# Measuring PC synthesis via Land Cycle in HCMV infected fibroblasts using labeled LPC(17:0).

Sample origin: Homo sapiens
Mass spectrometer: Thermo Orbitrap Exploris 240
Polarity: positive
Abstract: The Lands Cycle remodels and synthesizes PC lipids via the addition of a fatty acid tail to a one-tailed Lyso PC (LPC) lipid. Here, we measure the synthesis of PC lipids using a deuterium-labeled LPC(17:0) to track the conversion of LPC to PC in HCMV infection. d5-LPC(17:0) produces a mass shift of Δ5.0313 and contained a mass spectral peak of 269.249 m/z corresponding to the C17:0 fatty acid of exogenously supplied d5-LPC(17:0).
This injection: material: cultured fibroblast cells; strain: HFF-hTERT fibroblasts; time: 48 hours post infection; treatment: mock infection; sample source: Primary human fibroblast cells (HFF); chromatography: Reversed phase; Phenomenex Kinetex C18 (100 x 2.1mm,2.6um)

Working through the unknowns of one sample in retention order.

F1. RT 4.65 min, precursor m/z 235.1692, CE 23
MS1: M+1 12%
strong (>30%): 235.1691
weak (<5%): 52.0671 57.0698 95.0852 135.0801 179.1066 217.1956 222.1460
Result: Likely formula C15H22O2 ([M+H]+, ion C15H23O2+).
Assigned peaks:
  235.1691: precursor
  179.1066: C11H15O2+ (loss of C4H8)
  135.0801: C9H11O+
  95.0852: C7H11+
  57.0698: C4H9+
Candidates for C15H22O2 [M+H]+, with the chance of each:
  0.38 3,5-Ditert-butyl-4-hydroxybenzaldehyde, CC(C)(C)c1cc(C=O)cc(C(C)(C)C)c1O
  0.13 3,5-Di-tert-butylsalicylaldehyde, CC(C)(C)c1cc(C=O)c(O)c(C(C)(C)C)c1
  0.49 something else

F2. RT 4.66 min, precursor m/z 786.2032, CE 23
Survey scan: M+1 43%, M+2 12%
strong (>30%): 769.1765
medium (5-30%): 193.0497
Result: Likely O=C1OCCOC(=O)c2ccc(cc2)C(=O)OCCOC(=O)c2ccc(cc2)C(=O)OCCOC(=O)c2ccc(cc2)C(=O)OCCOC(=O)c2ccc1cc2 (C40H32O16, [M+NH4]+).
Assigned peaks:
  769.1765: C40H33O16+ (loss of NH3)
  193.0497: C10H9O4+
Candidates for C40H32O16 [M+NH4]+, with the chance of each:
  0.72 O=C1OCCOC(=O)c2ccc(cc2)C(=O)OCCOC(=O)c2ccc(cc2)C(=O)OCCOC(=O)c2ccc(cc2)C(=O)OCCOC(=O)c2ccc1cc2
  0.28 something else

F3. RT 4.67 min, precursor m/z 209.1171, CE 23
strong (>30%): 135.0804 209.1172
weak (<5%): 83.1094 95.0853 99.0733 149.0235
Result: Likely formula C12H16O3 ([M+H]+, ion C12H17O3+).
Assigned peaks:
  209.1172: precursor
  135.0804: C9H11O+ (loss of C3H6O2)

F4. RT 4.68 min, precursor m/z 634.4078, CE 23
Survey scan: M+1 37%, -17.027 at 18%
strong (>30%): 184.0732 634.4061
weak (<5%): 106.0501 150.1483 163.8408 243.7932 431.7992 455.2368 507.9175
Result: Likely the lipid PS 26:0 (C32H62NO10P, [M+H-H2O]+).
Assigned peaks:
  634.4061: precursor
  184.0732: C5H15NO4P+

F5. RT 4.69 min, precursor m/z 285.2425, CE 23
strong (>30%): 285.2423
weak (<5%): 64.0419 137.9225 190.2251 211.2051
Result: Ion formula probably C17H33O3+. The spectrum may be mixed.

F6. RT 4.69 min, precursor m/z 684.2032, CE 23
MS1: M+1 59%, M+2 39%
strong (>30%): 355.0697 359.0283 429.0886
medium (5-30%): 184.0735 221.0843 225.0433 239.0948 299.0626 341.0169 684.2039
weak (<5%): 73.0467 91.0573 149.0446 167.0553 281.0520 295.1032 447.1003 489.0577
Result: Reads as siloxane background ion.

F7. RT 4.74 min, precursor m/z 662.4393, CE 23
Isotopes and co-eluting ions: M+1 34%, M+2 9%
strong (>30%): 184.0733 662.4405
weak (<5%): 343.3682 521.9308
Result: Ion formula probably C34H65NO9P+.
Assigned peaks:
  662.4405: precursor
  184.0733: C5H15NO4P+

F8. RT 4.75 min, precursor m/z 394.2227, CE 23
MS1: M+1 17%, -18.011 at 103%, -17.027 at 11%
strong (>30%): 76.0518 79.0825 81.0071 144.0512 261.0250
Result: Ion formula probably C21H32NO6+. A better scan would help confirm this.

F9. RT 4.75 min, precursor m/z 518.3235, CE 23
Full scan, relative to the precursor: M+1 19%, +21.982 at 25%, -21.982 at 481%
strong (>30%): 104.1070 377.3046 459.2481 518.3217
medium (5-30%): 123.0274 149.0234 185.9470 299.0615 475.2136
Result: Likely the lipid LPC 16:0 (C24H50NO7P, [M+Na]+). A better scan would help confirm this.
Assigned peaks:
  518.3217: precursor
  459.2481: C21H41NaO7P+ (loss of C3H9N)
  149.0234: C8H5O3+
  104.1070: C5H14NO+

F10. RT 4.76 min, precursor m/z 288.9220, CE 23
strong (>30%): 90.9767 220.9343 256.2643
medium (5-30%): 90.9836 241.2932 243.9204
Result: Reads as inorganic or metal-containing ion.

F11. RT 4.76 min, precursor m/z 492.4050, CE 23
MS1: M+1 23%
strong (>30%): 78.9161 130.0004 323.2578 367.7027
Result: Ion formula probably C30H54NO4+. A better scan would help confirm this. Some main peaks are unassigned, so the spectrum may be mixed.

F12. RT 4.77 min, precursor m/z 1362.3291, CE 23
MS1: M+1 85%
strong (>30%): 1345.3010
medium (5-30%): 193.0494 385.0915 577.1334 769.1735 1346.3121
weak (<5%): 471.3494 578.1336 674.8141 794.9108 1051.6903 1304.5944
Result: Tentatively O=C1OCCOC(=O)c2ccc(cc2)C(=O)OCCOC(=O)c2ccc(cc2)C(=O)OCCOC(=O)c2ccc(cc2)C(=O)OCCOC(=O)c2ccc(cc2)C(=O)OCCOC(=O)c2ccc(cc2)C(=O)OCCOC(=O)c2ccc(cc2)C(=O)OCCOC(=O)c2ccc1cc2 or a related isomer (C70H56O28, [M+NH4]+).
Assigned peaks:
  1346.3121: C70H58O28+•
  1345.3010: C70H57O28+ (loss of NH3)
  385.0915: C20H17O8+
  193.0494: C10H9O4+
Candidates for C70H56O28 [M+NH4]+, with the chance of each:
  0.18 O=C1OCCOC(=O)c2ccc(cc2)C(=O)OCCOC(=O)c2ccc(cc2)C(=O)OCCOC(=O)c2ccc(cc2)C(=O)OCCOC(=O)c2ccc(cc2)C(=O)OCCOC(=O)c2ccc(cc2)C(=O)OCCOC(=O)c2ccc(cc2)C(=O)OCCOC(=O)c2ccc1cc2
  0.82 something else

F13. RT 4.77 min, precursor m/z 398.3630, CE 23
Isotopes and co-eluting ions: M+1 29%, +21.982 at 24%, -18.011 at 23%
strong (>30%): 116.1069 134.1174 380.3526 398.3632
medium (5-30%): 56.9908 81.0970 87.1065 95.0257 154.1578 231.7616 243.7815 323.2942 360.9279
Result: Tentatively the lipid FA 18:1 amide of diisopropanolamine (C24H47NO3, [M+H]+).
Assigned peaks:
  398.3632: precursor
  380.3526: C24H46NO2+ (loss of H2O)
  323.2942: C21H39O2+ (loss of C3H9NO)
  134.1174: C6H16NO2+
  116.1069: C6H14NO+

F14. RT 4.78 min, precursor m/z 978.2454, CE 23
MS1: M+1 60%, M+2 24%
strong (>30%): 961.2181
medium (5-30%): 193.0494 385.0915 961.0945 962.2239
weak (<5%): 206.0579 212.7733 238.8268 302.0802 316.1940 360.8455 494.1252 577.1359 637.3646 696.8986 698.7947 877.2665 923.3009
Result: Likely O=C1OCCOC(=O)c2ccc(cc2)C(=O)OCCOC(=O)c2ccc(cc2)C(=O)OCCOC(=O)c2ccc(cc2)C(=O)OCCOC(=O)c2ccc(cc2)C(=O)OCCOC(=O)c2ccc1cc2 (C50H40O20, [M+NH4]+).
Assigned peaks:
  961.2181: C50H41O20+ (loss of NH3)
  385.0915: C20H17O8+
  193.0494: C10H9O4+
Candidates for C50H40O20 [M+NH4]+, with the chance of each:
  0.78 O=C1OCCOC(=O)c2ccc(cc2)C(=O)OCCOC(=O)c2ccc(cc2)C(=O)OCCOC(=O)c2ccc(cc2)C(=O)OCCOC(=O)c2ccc(cc2)C(=O)OCCOC(=O)c2ccc1cc2
  0.22 something else

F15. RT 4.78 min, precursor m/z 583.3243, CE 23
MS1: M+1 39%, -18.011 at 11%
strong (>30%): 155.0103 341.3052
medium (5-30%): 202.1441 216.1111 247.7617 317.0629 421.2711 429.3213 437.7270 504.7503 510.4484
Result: Likely the lipid LPI 18:0 (C27H53O12P, [M+H-H2O]+).
Assigned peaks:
  429.3213: C24H45O6+
  421.2711: C21H42O6P+
  341.3052: C21H41O3+
  317.0629: C9H18O10P+
  155.0103: C3H8O5P+

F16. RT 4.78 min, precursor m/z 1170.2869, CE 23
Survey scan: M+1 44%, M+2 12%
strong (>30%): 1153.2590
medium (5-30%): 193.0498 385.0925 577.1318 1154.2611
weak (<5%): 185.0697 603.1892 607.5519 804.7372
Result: [M+NH4]+ of C60H48O24; best candidate, uncertain: O=C1OCCOC(=O)c2ccc(cc2)C(=O)OCCOC(=O)c2ccc(cc2)C(=O)OCCOC(=O)c2ccc(cc2)C(=O)OCCOC(=O)c2ccc(cc2)C(=O)OCCOC(=O)c2ccc(cc2)C(=O)OCCOC(=O)c2ccc1cc2.
Assigned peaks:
  1153.2590: C60H49O24+ (loss of NH3)
  385.0925: C20H17O8+
  193.0498: C10H9O4+
Candidates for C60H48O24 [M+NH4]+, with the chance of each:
  0.67 O=C1OCCOC(=O)c2ccc(cc2)C(=O)OCCOC(=O)c2ccc(cc2)C(=O)OCCOC(=O)c2ccc(cc2)C(=O)OCCOC(=O)c2ccc(cc2)C(=O)OCCOC(=O)c2ccc(cc2)C(=O)OCCOC(=O)c2ccc1cc2
  0.33 something else

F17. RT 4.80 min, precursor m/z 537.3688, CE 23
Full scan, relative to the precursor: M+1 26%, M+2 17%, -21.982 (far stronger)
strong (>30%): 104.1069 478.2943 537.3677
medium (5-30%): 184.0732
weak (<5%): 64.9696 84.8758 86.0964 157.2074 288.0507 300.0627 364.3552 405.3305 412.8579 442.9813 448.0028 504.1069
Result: Losses from the precursor: C3H9N to 478.2943.

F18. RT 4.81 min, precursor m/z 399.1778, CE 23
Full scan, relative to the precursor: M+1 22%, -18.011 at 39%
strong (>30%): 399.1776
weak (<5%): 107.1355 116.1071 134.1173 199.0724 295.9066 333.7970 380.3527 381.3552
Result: Ion formula probably C21H28NaO6+. Another ion of the same compound would help confirm this.

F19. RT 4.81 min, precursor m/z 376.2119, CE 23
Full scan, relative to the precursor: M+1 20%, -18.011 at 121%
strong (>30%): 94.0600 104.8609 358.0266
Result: Ion formula probably C21H30NO5+. A better scan would help confirm this. Some main peaks are unassigned, so the spectrum may be mixed.
